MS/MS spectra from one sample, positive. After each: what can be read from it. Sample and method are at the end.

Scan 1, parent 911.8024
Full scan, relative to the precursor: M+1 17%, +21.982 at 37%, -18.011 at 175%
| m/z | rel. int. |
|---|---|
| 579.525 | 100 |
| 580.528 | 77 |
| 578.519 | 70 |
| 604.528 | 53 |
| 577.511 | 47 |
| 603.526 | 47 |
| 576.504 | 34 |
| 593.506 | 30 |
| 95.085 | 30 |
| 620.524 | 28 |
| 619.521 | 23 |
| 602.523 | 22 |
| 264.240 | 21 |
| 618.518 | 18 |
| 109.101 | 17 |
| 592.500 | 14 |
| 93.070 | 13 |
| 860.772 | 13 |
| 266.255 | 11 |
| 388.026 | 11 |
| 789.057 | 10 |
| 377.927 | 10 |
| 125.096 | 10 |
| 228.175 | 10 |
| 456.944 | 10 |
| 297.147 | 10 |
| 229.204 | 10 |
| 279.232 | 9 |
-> Fragments with one fitting formula: 125.096 C8H13O+, 109.101 C8H13+, 95.085 C7H11+, 93.070 C7H9+. No confident formula. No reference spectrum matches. Observed at 10.7 min. Collision energy 35.

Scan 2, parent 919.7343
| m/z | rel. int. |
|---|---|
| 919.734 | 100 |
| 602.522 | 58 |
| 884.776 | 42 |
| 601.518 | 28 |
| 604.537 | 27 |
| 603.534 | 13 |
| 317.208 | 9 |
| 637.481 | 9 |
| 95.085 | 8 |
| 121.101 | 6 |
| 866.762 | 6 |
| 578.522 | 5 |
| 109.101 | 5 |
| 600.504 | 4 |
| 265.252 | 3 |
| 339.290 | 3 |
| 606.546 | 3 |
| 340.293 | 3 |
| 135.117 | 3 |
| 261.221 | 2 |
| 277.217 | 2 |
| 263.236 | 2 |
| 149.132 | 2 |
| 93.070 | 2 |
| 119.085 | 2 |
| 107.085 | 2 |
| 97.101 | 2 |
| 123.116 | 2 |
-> Ion formula probably C57H100NaO7+. The spectrum may be mixed. Observed at 10.7 min. Collision energy 35.
Assigned peaks: 919.734 = precursor; 603.534 = C39H71O4+; 601.518 = C39H69O4+; 339.290 = C21H39O3+; 317.208 = C18H30NaO3+; 265.252 = C18H33O+; 261.221 = C18H29O+; 135.117 = C10H15+; 121.101 = C9H13+; 109.101 = C8H13+; 95.085 = C7H11+

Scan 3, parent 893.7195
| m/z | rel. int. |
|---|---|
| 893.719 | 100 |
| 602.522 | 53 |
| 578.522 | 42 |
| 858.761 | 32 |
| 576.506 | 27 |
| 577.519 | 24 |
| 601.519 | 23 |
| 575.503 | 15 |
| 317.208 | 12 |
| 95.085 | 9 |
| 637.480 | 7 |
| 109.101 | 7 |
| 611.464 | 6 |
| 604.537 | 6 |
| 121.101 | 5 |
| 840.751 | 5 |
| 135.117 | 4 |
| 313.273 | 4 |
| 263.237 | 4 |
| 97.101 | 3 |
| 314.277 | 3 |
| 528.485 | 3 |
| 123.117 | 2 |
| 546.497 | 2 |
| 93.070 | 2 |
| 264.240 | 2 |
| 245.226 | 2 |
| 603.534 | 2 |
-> Ion formula probably C55H98NaO7+. The spectrum may be mixed. Observed at 10.7 min. Collision energy 35.
Assigned peaks: 893.719 = precursor; 637.480 = C39H66NaO5+; 601.519 = C39H69O4+; 577.519 = C37H69O4+; 575.503 = C37H67O4+; 317.208 = C18H30NaO3+; 313.273 = C19H37O3+; 263.237 = C18H31O+; 245.226 = C18H29+; 135.117 = C10H15+; 123.117 = C9H15+; 121.101 = C9H13+; 109.101 = C8H13+; 97.101 = C7H13+; 95.085 = C7H11+; 93.070 = C7H9+

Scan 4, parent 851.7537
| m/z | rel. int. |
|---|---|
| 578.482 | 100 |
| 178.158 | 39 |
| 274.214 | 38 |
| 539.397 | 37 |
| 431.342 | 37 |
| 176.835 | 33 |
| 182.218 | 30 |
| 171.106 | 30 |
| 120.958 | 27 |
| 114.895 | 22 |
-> Ion formula probably C52H100NO7+. The selected precursor is its M+1 isotope peak. Observed at 10.8 min. Collision energy 35.

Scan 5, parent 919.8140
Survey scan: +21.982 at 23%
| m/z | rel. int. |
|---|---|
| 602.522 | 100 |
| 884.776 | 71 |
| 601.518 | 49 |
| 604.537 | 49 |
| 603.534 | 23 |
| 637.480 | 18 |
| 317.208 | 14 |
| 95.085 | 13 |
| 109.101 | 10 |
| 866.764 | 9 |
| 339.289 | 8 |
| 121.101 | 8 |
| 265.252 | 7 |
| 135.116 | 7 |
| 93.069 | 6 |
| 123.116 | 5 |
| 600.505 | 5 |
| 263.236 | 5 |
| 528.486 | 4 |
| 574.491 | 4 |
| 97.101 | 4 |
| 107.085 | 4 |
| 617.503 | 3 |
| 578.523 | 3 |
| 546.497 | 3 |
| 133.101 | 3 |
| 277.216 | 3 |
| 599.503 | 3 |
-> Composition C57H108NO7+; not identified further. The selected precursor is its M+1 isotope peak. Observed at 10.8 min. Collision energy 35.

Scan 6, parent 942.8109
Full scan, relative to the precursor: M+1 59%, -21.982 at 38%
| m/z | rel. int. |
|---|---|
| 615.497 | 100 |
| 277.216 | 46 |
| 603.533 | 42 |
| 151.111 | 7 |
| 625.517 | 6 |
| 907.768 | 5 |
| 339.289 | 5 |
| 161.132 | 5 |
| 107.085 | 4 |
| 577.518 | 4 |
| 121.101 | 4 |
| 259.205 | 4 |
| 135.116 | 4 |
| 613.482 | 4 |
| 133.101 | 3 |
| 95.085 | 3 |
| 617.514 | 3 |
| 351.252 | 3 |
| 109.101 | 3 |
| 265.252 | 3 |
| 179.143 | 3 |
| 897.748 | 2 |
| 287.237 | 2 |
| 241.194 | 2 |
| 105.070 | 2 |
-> Ion formula probably C59H108NO7+. Observed at 10.8 min. Collision energy 35.
Assigned peaks: 625.517 = C41H69O4+; 615.497 = C39H67O5+; 603.533 = C39H71O4+; 339.289 = C21H39O3+; 277.216 = C18H29O2+; 161.132 = C12H17+; 151.111 = C10H15O+

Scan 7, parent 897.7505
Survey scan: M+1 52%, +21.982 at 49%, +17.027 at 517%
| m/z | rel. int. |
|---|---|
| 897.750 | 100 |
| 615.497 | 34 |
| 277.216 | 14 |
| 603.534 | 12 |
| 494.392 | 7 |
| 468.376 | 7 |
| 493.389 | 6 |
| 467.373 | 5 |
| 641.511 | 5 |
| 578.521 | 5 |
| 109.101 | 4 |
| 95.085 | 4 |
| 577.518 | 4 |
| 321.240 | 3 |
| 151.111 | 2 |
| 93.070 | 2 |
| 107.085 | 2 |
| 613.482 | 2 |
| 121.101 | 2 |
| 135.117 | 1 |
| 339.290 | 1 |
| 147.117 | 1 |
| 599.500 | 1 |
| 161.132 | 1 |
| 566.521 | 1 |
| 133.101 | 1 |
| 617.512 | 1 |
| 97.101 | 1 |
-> Ion formula probably C55H102NaO7+. Observed at 10.8 min. Collision energy 35.
Assigned peaks: 897.750 = precursor; 641.511 = C39H70NaO5+; 615.497 = C39H67O5+; 603.534 = C39H71O4+; 577.518 = C37H69O4+; 493.389 = C30H53O5+; 467.373 = C28H51O5+; 339.290 = C21H39O3+; 321.240 = C18H34NaO3+; 277.216 = C18H29O2+; 151.111 = C10H15O+; 135.117 = C10H15+; 121.101 = C9H13+; 109.101 = C8H13+; 107.085 = C8H11+; 95.085 = C7H11+; 93.070 = C7H9+

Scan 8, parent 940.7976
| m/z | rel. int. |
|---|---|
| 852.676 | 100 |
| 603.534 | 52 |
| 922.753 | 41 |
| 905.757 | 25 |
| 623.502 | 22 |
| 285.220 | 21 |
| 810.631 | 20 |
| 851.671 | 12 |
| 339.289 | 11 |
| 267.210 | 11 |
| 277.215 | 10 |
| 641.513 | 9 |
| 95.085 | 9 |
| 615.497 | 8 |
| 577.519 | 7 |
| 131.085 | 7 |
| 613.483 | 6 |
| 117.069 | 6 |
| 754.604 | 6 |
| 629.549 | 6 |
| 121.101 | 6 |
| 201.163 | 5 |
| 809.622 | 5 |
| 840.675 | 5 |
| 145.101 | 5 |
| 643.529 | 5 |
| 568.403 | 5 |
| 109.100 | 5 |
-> Ion formula probably C59H106NO7+. The spectrum may be mixed. Observed at 10.8 min. Collision energy 35.

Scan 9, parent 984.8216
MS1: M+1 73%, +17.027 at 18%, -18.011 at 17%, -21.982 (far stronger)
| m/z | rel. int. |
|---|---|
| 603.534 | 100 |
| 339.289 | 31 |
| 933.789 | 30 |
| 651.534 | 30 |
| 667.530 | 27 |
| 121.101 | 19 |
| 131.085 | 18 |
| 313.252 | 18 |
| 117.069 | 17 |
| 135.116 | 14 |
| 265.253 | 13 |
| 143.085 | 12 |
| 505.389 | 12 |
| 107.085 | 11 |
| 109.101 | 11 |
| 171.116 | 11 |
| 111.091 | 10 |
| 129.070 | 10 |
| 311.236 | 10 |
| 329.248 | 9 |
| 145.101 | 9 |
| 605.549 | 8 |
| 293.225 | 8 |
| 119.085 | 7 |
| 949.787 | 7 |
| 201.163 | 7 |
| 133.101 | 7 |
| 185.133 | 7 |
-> Ion formula probably C59H111NNaO8+. This ion alone may not settle the call. Observed at 10.8 min. Collision energy 35.
Assigned peaks: 605.549 = C39H73O4+; 603.534 = C39H71O4+; 505.389 = C31H53O5+; 339.289 = C21H39O3+; 329.248 = C22H33O2+; 313.252 = C22H33O+; 311.236 = C22H31O+; 293.225 = C22H29+; 265.253 = C18H33O+; 201.163 = C15H21+; 185.133 = C14H17+; 171.116 = C13H15+; 145.101 = C11H13+; 143.085 = C11H11+; 135.116 = C10H15+; 133.101 = C10H13+; 131.085 = C10H11+; 129.070 = C10H9+; 121.101 = C9H13+; 119.085 = C9H11+; 117.069 = C9H9+; 109.101 = C8H13+; 107.085 = C8H11+

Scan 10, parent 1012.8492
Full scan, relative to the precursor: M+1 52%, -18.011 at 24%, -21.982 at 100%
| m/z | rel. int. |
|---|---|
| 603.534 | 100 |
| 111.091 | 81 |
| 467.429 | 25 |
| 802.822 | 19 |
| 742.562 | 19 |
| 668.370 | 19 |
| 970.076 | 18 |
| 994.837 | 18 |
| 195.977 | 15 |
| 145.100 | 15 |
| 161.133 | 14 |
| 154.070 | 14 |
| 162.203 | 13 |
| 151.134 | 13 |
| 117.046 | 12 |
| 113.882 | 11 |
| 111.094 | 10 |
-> Mass differences fit H2O to 994.837. Fragments with one fitting formula: 145.100 C11H13+, 111.091 C6H11N2+. No confident formula. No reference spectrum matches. Observed at 10.8 min. Collision energy 35.

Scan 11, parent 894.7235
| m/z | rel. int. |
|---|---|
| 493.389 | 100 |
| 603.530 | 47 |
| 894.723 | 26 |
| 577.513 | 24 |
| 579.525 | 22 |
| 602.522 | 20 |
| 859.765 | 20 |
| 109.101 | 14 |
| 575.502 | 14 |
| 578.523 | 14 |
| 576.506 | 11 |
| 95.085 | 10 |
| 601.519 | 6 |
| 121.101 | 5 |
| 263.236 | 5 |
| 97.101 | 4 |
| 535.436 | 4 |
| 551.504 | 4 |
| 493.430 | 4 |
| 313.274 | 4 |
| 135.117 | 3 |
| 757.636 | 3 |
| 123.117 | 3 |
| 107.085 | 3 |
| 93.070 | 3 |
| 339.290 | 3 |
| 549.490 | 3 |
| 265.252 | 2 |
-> Fragments with one fitting formula: 121.101 C9H13+, 109.101 C8H13+, 95.085 C7H11+. No confident formula. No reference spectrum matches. The spectrum may be mixed. Observed at 10.8 min. Collision energy 35.

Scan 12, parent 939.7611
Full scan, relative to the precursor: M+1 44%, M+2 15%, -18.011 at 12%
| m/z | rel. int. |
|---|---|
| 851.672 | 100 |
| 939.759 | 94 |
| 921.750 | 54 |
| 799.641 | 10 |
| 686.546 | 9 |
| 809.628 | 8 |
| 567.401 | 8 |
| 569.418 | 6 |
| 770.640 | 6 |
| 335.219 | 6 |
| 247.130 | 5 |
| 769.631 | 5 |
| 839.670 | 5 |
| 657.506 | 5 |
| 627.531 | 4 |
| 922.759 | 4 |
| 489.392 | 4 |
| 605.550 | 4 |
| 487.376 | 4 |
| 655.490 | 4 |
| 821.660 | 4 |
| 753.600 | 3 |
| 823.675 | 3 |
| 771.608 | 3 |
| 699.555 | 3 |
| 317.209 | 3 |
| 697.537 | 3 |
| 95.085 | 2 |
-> Ion formula probably C57H104NaO8+. Observed at 10.9 min. Collision energy 35.
Assigned peaks: 939.759 = precursor; 921.750 = C57H102NaO7+ (H2O lost); 851.672 = C52H92NaO7+ (C5H12O lost); 839.670 = C51H92NaO7+ (C6H12O lost); 605.550 = C39H73O4+; 569.418 = C34H58NaO5+; 567.401 = C34H56NaO5+; 335.219 = C18H32NaO4+; 247.130 = C13H20NaO3+

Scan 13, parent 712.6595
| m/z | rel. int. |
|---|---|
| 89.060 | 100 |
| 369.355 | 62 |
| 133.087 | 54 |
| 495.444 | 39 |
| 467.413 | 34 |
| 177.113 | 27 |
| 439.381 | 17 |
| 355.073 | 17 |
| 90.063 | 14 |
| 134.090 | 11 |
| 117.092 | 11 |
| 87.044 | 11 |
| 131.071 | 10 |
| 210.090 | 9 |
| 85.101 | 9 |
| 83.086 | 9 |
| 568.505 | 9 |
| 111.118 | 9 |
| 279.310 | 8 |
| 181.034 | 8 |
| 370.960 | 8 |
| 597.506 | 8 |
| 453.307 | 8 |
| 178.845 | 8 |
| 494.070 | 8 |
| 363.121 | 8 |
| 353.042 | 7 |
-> Fragments with one fitting formula: 87.044 C4H7O2+, 85.101 C6H13+, 83.086 C6H11+. No confident formula. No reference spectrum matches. The spectrum may be mixed. Observed at 10.9 min. Collision energy 35.

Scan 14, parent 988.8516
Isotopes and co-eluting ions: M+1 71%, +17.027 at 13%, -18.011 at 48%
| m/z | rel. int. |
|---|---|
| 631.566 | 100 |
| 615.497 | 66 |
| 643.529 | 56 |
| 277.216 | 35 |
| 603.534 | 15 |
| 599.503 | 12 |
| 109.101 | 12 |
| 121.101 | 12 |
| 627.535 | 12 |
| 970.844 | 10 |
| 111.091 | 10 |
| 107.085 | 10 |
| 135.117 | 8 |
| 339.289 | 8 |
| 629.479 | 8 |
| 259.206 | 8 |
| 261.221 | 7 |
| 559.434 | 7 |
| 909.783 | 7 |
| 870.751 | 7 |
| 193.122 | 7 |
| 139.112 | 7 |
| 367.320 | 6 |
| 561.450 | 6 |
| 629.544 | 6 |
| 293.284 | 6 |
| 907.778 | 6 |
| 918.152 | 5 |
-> Ion formula probably C61H114NO8+. Observed at 10.9 min. Collision energy 35.
Assigned peaks: 970.844 = C61H112NO7+ (H2O lost); 870.751 = C55H100NO6+ (C6H14O2 lost); 643.529 = C41H71O5+; 631.566 = C41H75O4+; 627.535 = C41H71O4+; 615.497 = C39H67O5+; 603.534 = C39H71O4+; 599.503 = C39H67O4+; 561.450 = C35H61O5+; 559.434 = C35H59O5+; 367.320 = C23H43O3+; 339.289 = C21H39O3+; 293.284 = C20H37O+; 277.216 = C18H29O2+; 261.221 = C18H29O+; 259.206 = C18H27O+; 193.122 = C12H17O2+; 139.112 = C9H15O+; 135.117 = C10H15+; 121.101 = C9H13+; 109.101 = C8H13+; 107.085 = C8H11+

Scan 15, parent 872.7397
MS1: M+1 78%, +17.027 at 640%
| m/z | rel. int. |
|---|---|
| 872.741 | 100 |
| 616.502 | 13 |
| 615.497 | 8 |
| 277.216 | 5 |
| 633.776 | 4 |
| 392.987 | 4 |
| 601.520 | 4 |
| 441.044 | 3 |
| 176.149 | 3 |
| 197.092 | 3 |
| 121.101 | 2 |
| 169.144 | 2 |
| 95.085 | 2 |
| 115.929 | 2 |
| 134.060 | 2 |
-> Ion formula probably C55H99O7+. The selected precursor is its M+1 isotope peak. Observed at 10.9 min. Collision energy 35.

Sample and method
Organism: Homo sapiens
Mass spectrometer: Obitrap ID-X Tribrid
Run details: decomposition stage: Fresh; material: tibial bone; time: 2-10 days (fresh, pre-placement); method: reversed-phase C18, positive ESI, lipidomics; clinical group: deceased body donor
Data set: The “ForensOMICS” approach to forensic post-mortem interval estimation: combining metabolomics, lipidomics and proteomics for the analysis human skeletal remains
